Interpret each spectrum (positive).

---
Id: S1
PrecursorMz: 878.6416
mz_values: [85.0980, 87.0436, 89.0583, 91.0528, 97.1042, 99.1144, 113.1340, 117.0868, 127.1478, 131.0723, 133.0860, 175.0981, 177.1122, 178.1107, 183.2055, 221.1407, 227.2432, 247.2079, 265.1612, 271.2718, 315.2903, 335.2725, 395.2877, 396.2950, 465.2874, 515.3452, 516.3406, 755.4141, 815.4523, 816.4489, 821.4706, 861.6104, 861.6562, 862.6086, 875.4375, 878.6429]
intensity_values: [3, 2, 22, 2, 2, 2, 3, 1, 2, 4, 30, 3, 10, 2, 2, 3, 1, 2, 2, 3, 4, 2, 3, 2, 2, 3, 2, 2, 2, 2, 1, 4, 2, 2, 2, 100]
label: [null, "C4H7O2+", null, null, null, null, null, null, "C9H19+", null, "C6H13O3+", null, null, null, null, "C13H19NO2+•", null, null, null, null, "C19H39O3+", "C25H35+", null, "C19H42NO7+", null, null, null, null, null, null, null, "C43H89O16+ (NH3 lost)", null, "C42H88NO16+ (CH4 lost)", null, "precursor"]
Result: Likely formula C43H88O16 ([M+NH4]+, ion C43H92NO16+). Observed at 6.9 min.
Possible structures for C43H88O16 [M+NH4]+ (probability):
- CCCCCCCCCCCCCOCCOCCOCCOCCOCCOCCOCCOCCOCCOCCOCCOCCOCCOCCOCCO: 48%
- CCCCCCCCCCCCCC(O)COCCOCCOCCOCCOCCOCCOCCOCCOCCOCCOCCOCCOCCOCCO: 4%
- CC(C)CCCCCCCCCCOCCOCCOCCOCCOCCOCCOCCOCCOCCOCCOCCOCCOCCOCCOCCO: 4%
- none of these: 44%

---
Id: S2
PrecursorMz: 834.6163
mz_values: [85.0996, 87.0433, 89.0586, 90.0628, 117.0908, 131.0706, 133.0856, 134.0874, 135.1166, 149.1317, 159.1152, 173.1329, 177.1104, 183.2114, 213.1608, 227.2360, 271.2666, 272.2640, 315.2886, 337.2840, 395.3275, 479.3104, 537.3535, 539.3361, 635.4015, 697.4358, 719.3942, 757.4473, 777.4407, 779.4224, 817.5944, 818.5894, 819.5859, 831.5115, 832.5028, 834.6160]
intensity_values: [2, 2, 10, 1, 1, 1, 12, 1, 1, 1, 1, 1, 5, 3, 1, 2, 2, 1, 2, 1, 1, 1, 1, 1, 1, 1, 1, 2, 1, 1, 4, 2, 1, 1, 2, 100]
label: [null, "C4H7O2+", "C4H9O2+", null, "C6H13O2+", "C6H11O3+", "C6H13O3+", null, "C10H15+", "C11H17+", null, "C13H17+", null, "C13H27+", null, "C15H31O+", null, null, "C19H39O3+", null, "C28H43O+", null, null, null, null, null, null, null, null, null, null, null, null, null, null, "precursor"]
Result: Ion formula probably C41H88NO15+. This scan alone may not settle the call. Observed at 6.9 min.
Possible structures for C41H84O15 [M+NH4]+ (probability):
- CCCCCCCCCCCCCOCCOCCOCCOCCOCCOCCOCCOCCOCCOCCOCCOCCOCCOCCO: 19%
- none of these: 81%

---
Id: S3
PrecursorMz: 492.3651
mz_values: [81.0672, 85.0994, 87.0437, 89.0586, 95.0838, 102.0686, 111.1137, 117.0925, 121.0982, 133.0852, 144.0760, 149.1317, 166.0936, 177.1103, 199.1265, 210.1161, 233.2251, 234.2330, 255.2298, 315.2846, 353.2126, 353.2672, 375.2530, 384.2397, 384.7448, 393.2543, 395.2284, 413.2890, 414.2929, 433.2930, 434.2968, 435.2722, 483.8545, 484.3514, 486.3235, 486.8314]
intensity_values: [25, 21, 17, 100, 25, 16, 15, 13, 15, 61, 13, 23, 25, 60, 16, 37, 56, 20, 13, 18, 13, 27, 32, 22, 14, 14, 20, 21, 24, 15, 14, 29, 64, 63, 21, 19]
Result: Precursor loses C3H9N to 433.2930. Small ions: 149.1317 C11H17+, 144.0760 C5H10N3O2+, 89.0586 C4H9O2+, 87.0437 C4H7O2+. Observed at 6.9 min.

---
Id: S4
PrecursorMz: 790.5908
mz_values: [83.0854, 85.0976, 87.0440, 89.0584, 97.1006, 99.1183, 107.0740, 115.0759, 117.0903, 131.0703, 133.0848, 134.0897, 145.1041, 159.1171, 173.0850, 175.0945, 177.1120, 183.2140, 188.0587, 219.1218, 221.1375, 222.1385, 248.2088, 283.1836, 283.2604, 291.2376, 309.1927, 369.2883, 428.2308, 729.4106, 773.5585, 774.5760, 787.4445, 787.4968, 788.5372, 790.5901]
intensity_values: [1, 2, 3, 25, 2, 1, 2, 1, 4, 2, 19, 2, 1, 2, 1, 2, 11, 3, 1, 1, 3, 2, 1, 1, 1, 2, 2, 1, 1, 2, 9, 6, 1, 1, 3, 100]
label: ["C6H11+", null, "C4H7O2+", null, "C7H13+", null, null, "C6H11O2+", "C6H13O2+", "C6H11O3+", "C6H13O3+", null, null, "C12H15+", null, null, null, null, null, "C10H19O5+", "C10H21O5+", null, null, null, null, null, null, null, null, null, "C39H81O14+ (NH3 lost)", null, null, null, null, "precursor"]
Result: Likely formula C39H80O14 ([M+NH4]+, ion C39H84NO14+). Likely class: Organooxygen compounds. Observed at 6.9 min.
Possible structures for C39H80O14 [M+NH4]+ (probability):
- CCCCCCCCCCCCCOCCOCCOCCOCCOCCOCCOCCOCCOCCOCCOCCOCCOCCO: 37%
- CC(C)CCCCCCCCCCOCCOCCOCCOCCOCCOCCOCCOCCOCCOCCOCCOCCOCCO: 6%
- none of these: 57%

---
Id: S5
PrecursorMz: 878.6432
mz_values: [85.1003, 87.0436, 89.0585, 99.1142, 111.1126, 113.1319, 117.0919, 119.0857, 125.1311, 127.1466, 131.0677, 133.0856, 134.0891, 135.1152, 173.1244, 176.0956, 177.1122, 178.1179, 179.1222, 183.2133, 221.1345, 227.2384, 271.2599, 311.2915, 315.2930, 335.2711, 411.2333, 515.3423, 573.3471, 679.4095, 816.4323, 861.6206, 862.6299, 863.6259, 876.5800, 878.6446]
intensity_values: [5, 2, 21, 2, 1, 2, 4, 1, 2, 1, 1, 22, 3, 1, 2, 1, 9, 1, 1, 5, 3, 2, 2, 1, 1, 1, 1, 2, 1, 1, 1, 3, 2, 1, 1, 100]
label: ["C6H13+", "C4H7O2+", "C4H9O2+", null, null, "C8H17+", null, "C9H11+", null, null, null, "C6H13O3+", null, null, null, null, null, null, null, null, null, null, null, null, null, "C25H35+", "C29H31O2+", "C24H51O11+", null, "C30H63O16+ (C13H29N lost)", null, null, null, null, null, "precursor"]
Result: Likely formula C43H88O16 ([M+NH4]+, ion C43H92NO16+). This scan alone may not settle the call. Observed at 6.9 min.
Possible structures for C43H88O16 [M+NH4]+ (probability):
- CCCCCCCCCCCCCOCCOCCOCCOCCOCCOCCOCCOCCOCCOCCOCCOCCOCCOCCOCCO: 30%
- CCCCCCCCCCCCCC(O)COCCOCCOCCOCCOCCOCCOCCOCCOCCOCCOCCOCCOCCOCCO: 3%
- none of these: 67%

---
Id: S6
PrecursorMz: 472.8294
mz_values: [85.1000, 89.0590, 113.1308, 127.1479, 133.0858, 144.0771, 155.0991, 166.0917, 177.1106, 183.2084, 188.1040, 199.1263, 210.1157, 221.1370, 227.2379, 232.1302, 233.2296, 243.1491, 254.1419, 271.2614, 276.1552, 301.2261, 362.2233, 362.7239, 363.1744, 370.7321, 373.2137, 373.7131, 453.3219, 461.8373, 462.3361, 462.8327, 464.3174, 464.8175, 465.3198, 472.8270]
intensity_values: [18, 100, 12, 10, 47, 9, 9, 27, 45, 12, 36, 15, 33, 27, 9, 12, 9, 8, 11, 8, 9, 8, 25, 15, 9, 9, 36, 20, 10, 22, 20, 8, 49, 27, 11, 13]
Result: Small ions: 127.1479 C9H19+, 89.0590 C4H9O2+, 85.1000 C6H13+. Observed at 6.9 min.

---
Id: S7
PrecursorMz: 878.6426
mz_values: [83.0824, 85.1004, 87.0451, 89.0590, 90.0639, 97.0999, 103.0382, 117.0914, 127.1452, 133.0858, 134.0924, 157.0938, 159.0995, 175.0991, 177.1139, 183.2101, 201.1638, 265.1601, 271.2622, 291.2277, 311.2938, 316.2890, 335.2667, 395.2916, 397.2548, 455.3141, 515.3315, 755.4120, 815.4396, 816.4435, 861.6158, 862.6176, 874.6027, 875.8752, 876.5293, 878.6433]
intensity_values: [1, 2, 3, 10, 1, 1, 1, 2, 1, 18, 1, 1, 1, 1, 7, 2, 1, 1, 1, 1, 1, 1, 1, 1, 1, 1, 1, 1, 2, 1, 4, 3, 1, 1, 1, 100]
label: [null, "C6H13+", null, "C4H9O2+", null, "C7H13+", "C4H7O3+", "C6H13O2+", null, "C6H13O3+", null, null, null, null, null, "C13H27+", "C15H21+", null, "C17H35O2+", null, "C20H39O2+", null, null, "C27H39O2+", null, "C29H43O4+", null, null, null, null, "C43H89O16+ (NH3 lost)", null, null, null, null, "precursor"]
Result: Ion formula probably C43H92NO16+. Observed at 6.9 min.

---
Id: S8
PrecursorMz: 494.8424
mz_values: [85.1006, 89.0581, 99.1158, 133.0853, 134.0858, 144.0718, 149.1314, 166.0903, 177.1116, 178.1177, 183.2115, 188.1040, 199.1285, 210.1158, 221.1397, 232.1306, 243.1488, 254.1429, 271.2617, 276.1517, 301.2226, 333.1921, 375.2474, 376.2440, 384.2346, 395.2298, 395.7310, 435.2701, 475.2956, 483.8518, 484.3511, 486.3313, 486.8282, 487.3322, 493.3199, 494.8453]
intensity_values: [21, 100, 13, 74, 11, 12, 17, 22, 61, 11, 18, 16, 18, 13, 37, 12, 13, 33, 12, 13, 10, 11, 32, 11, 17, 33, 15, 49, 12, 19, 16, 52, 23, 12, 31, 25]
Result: Small ions: 149.1314 C11H17+, 99.1158 C7H15+, 85.1006 C6H13+. Observed at 6.9 min.

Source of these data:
Organism: Homo sapiens
Mass spectrometer: maXis
Study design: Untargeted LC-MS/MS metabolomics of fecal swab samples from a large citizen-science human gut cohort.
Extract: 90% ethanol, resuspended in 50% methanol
Material: feces
Project: AmericanGut3K dataset
